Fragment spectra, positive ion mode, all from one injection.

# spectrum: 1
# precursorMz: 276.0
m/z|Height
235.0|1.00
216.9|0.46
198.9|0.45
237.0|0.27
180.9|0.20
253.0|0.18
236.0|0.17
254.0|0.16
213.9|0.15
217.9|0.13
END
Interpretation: Reads as inorganic or metal-containing ion. (p = 0.65). It comes off at 2963 s.

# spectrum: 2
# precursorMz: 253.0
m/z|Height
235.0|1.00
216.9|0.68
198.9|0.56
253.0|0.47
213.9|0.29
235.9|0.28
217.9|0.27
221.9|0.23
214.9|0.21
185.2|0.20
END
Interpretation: Reads as inorganic or metal-containing ion. (p = 0.65). It comes off at 2971 s.

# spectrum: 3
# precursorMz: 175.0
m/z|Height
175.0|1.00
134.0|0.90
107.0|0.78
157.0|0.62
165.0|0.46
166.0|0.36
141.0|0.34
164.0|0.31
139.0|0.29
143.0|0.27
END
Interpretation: Reads as inorganic or metal-containing ion. (p = 0.65). It comes off at 2965 s.

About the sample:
Source: Mus musculus
MS platform: maXis
Material: brain
Project: Autism MIA mouse model 20140808
